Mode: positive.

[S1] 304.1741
[113.0603, 100.00] = C6H9O2+
[304.1758, 17.65] = C14H26NO6+ (precursor)
[287.1485, 14.61] = C14H23O6+ loss of NH3
[262.9826, 8.70]
[69.0354, 7.85]
[183.9523, 6.98]
[199.1680, 5.89]
[111.1180, 3.70]
[287.2215, 3.05]
[98.9754, 2.52]
Interpretation: Best ion formula, uncertain: C14H26NO6+. The call may need more than this one scan. It comes off at 13.3 min.
Possible structures for C14H22O6 [M+NH4]+ (probability): C=C(C)C(=O)OCCOCCOCCOC(=O)C(=C)C: 0.49; something else: 0.51

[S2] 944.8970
[647.6293, 100.00]
[645.6152, 94.02] = C43H81O3+
[671.6298, 87.55] = C45H83O3+
[927.8661, 32.58]
[673.6466, 16.69] = C45H85O3+
[601.5175, 13.76]
[575.4974, 11.73]
[369.3508, 10.83] = C27H45+
[603.5320, 4.05] = C39H71O4+
[577.5121, 2.98]
Interpretation: Best ion formula, uncertain: C61H118NO5+. Likely class: Glycerolipids. It comes off at 11.6 min.

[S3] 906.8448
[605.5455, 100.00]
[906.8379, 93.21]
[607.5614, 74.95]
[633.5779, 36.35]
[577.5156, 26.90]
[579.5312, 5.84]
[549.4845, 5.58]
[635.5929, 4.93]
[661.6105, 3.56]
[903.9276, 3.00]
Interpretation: Best ion formula, uncertain: C57H110NO6+. The selected precursor is its M+2 isotope peak. It comes off at 11.1 min.

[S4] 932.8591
[932.8589, 100.00] = C59H114NO6+ (precursor)
[633.5777, 23.30]
[659.5944, 18.90] = C43H79O4+
[635.5950, 16.70] = C41H79O4+
[575.4997, 13.90]
[603.5297, 12.67]
[631.5628, 10.28] = C41H75O4+
[605.5433, 5.82] = C38H71NO4+•
[661.6107, 5.10] = C43H81O4+
[577.5153, 4.50]
Interpretation: Composition C59H114NO6+; not identified further. Likely class: Glycerolipids. It comes off at 11.2 min.

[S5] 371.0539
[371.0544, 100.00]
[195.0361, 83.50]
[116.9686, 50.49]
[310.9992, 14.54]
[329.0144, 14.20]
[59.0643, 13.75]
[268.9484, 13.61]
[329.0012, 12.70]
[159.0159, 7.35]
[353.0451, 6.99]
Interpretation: Reads as metal adduct ion. It comes off at 11.7 min.

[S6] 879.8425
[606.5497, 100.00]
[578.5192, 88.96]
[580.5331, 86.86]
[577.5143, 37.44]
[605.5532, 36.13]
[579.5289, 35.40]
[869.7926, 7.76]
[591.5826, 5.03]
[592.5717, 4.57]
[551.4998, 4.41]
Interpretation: Best ion formula, uncertain: C55H111N2O5+. This ion alone may not settle the call. It comes off at 11.3 min.

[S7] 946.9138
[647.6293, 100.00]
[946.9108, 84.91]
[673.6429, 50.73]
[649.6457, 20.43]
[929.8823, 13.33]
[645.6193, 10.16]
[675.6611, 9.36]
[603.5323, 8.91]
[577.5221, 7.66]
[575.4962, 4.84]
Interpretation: Composition C61H120NO5+; not identified further. It comes off at 11.9 min.

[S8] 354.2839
[354.2854, 100.00] = C17H40NO6+ (precursor)
[103.0760, 45.63] = C5H11O2+
[175.1335, 25.71] = C9H19O3+
[59.0514, 8.89]
[294.0080, 7.39]
[233.9855, 5.11]
[337.2480, 4.57]
[232.9798, 4.34]
[87.0453, 4.16] = C4H7O2+
[319.2619, 4.03]
Interpretation: C17H40NO6+; most likely C17H36O6 as [M+NH4]+. No structure assigned. Likely class: Organooxygen compounds. It comes off at 11.8 min.
Possible structures for C17H36O6 [M+NH4]+ (probability): CCCCOCCOCCOCOCCOCCOCCCC: 0.35; something else: 0.65

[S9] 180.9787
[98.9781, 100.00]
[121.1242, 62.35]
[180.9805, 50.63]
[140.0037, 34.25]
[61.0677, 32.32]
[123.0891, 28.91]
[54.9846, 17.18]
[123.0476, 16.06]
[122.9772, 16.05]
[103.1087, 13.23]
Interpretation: Reads as inorganic or metal-containing ion. It comes off at 11.3 min.

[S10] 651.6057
[651.6030, 100.00] = C45H79O2+ (precursor)
[369.3495, 46.00] = C27H45+
[363.3258, 22.86] = C24H43O2+
[375.3204, 3.46]
[349.3105, 3.40] = C23H41O2+
[81.0722, 3.04]
[301.2858, 2.73]
[243.2090, 2.01]
[287.2715, 1.55]
[203.1794, 1.54]
Interpretation: A weak lead: CE 18:1, C45H78O2, [M+H]+. It comes off at 11.0 min.

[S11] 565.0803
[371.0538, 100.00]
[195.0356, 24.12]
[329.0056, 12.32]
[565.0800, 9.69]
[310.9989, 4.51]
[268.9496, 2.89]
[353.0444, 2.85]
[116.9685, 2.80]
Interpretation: Formula candidates: C27H22N2O8PS+, score 0.10. It comes off at 11.5 min.

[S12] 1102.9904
[1102.9894, 100.00] = C69H132NO8+ (precursor)
[829.7189, 31.23] = C52H95NO6+•
[577.5137, 23.14]
[803.7108, 12.55] = C51H95O6+
[575.5015, 7.75]
[549.4849, 6.27]
[1085.9668, 4.14] = C69H129O8+ loss of NH3
[551.4974, 4.12]
[831.7394, 3.09] = C53H99O6+
[547.4655, 2.98]
Interpretation: Best ion formula, uncertain: C69H132NO8+. It comes off at 11.2 min.

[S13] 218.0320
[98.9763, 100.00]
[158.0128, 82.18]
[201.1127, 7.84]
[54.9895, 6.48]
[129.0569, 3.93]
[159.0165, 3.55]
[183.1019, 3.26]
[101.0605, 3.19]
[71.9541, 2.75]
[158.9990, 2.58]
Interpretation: Probably not a sample metabolite as such: calcium adduct ion, CaC6H12NO5+. It comes off at 11.8 min.

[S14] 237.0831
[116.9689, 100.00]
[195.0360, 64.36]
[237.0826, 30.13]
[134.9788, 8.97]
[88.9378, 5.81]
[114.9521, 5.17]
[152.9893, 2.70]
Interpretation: Probably not a sample metabolite as such: calcium adduct ion, CaC8H21O3S+. It comes off at 11.2 min.

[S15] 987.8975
[987.9052, 100.00] = C62H119N2O6+ (precursor)
[688.6244, 25.81] = C44H82NO4+
[687.6269, 10.45]
[604.5320, 10.17] = C38H70NO4+
[603.5316, 6.25]
[714.6393, 3.05] = C46H84NO4+
[970.8818, 2.93] = C62H116NO6+ loss of NH3
[578.5220, 2.14]
[577.5076, 1.25]
[686.6192, 1.22]
Interpretation: Best ion formula, uncertain: C62H119N2O6+. This ion alone may not settle the call. It comes off at 11.3 min.

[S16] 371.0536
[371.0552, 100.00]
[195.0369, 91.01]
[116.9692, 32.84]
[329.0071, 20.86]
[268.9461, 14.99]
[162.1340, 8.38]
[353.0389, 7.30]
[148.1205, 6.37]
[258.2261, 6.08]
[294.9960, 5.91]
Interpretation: Reads as metal adduct ion. It comes off at 11.3 min.

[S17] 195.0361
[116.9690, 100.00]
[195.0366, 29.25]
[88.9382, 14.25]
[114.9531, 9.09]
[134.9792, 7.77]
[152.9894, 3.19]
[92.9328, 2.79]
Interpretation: Reads as inorganic or metal-containing ion. It comes off at 11.5 min.

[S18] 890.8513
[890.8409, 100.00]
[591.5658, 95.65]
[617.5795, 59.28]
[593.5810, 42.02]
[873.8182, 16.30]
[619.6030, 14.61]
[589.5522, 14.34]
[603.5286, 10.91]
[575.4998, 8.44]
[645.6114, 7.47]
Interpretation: Composition C57H112NO5+; not identified further. It comes off at 11.3 min.

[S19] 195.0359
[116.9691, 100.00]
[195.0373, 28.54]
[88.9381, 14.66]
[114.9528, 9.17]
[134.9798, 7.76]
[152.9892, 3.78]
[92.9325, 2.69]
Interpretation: Reads as inorganic or metal-containing ion. It comes off at 11.2 min.

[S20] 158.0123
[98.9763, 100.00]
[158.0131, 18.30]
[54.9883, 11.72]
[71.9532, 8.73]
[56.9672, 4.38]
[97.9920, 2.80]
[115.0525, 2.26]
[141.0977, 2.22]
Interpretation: Reads as inorganic or metal-containing ion. It comes off at 11.8 min.

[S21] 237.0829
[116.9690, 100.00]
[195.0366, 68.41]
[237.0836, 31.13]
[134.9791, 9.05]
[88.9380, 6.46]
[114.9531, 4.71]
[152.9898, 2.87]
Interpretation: Probably not a sample metabolite as such: calcium adduct ion, CaC8H21O3S+. It comes off at 11.5 min.

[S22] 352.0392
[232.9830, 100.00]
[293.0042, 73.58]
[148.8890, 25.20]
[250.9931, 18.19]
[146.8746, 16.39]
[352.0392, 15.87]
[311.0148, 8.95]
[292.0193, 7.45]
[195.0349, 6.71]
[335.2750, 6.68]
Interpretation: Formula candidates: C16H15ClNO4S+, score 0.10. It comes off at 13.4 min.

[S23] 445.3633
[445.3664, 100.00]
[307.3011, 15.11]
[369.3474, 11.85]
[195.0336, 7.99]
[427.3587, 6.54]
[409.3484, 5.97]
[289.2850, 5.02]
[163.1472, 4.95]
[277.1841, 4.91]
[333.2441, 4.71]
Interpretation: Best ion formula, uncertain: C29H49O3+. The call may need more than this one scan. It comes off at 10.9 min.

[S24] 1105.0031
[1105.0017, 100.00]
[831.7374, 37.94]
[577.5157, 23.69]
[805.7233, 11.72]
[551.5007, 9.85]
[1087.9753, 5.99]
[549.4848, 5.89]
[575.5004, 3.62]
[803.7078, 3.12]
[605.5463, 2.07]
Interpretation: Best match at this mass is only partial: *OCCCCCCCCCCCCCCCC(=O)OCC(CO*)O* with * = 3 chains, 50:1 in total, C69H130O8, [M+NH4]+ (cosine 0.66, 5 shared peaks). It comes off at 11.4 min.

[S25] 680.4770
[663.4500, 100.00] = C42H64O4P+ loss of NH3
[607.3888, 32.59] = C38H56O4P+ loss of C4H11N
[551.3246, 26.93]
[495.2628, 22.24]
[680.4761, 14.09] = C42H67NO4P+ (precursor)
[439.1986, 5.65]
Interpretation: [M+NH4]+ of C42H63O4P; probably Tris(2,4-di-tert-butylphenyl)phosphate, CC(C)(C)c1ccc(OP(=O)(Oc2ccc(C(C)(C)C)cc2C(C)(C)C)Oc2ccc(C(C)(C)C)cc2C(C)(C)C)c(C(C)(C)C)c1 or a near isomer. Likely class: Organic phosphoric acids and derivatives. It comes off at 13.1 min.
Possible structures for C42H63O4P [M+NH4]+ (probability): Tris(2,4-di-tert-butylphenyl)phosphate, CC(C)(C)c1ccc(OP(=O)(Oc2ccc(C(C)(C)C)cc2C(C)(C)C)Oc2ccc(C(C)(C)C)cc2C(C)(C)C)c(C(C)(C)C)c1: 0.36; tris(3,5-ditert-butylphenyl) phosphate, CC(C)(C)c1cc(OP(=O)(Oc2cc(C(C)(C)C)cc(C(C)(C)C)c2)Oc2cc(C(C)(C)C)cc(C(C)(C)C)c2)cc(C(C)(C)C)c1: 0.04; something else: 0.60

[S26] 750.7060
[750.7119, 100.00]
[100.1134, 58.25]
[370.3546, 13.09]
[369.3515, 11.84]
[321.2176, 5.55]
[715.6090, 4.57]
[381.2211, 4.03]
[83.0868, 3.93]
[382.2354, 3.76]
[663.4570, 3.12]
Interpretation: Formula candidates: C46H92N3O4+, score 0.40. Low-mass fragments fit 100.1134 C6H14N+, 83.0868 C6H11+. It comes off at 11.0 min.

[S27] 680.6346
[383.3656, 100.00] = C28H47+
[680.6270, 32.32]
[663.4498, 31.88]
[369.3518, 27.83] = C27H45+
[607.3851, 12.67]
[551.3232, 9.65]
[495.2534, 6.30]
[381.3556, 5.12]
[161.1337, 3.27]
[147.1156, 3.14]
Interpretation: [M+NH4]+ of C46H78O2; probably SE 28:1/18:2, CCCCCC=CCC=CCCCCCCCC(=O)OC1CCC2(C)C(=CCC3C2CCC2(C)C(C(C)CCC(C)C(C)C)CCC32)C1 or a near isomer. Likely class: Steroids and steroid derivatives. It comes off at 10.9 min.
Possible structures for C46H78O2 [M+NH4]+ (probability): SE 28:1/18:2, CCCCCC=CCC=CCCCCCCCC(=O)OC1CCC2(C)C(=CCC3C2CCC2(C)C(C(C)CCC(C)C(C)C)CCC32)C1: 0.45; CCCCCC=CCC=CCCCCCCCC(=O)OC1CCC2(C)C(=CCC3(C)C2CCC2(C)C(C(C)CCCC(C)C)CCC23)C1: 0.12; CCCCCC=CCC=CCCCCCCCC(=O)OC1CCC2(C)C(=CCC3C2CCC2(C)C(C(C)CCCCC(C)C)CCC32)C1: 0.04; something else: 0.39

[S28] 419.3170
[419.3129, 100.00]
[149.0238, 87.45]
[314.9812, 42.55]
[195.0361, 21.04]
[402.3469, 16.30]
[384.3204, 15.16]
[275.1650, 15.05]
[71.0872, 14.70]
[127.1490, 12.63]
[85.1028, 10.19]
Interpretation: Best ion formula, uncertain: C26H43O4+. It comes off at 11.8 min.

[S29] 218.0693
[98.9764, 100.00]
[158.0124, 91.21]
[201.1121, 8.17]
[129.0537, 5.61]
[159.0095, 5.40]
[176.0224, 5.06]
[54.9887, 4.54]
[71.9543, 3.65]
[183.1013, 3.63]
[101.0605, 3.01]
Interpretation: Probably not a sample metabolite as such: calcium adduct ion, CaC7H16NO4+. It comes off at 11.5 min.

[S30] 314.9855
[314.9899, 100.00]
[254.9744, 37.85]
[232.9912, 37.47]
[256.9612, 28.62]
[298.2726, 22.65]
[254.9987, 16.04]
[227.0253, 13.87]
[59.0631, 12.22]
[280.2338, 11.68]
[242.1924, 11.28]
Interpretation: Reads as metal adduct ion. It comes off at 12.5 min.

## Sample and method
Sample origin: Homo sapiens
Method: QTOF positive mode
Time: baseline before first ECT
Clinical group: treatment-resistant depression
Treatment: electroconvulsive therapy
Material: blood plasma
Title: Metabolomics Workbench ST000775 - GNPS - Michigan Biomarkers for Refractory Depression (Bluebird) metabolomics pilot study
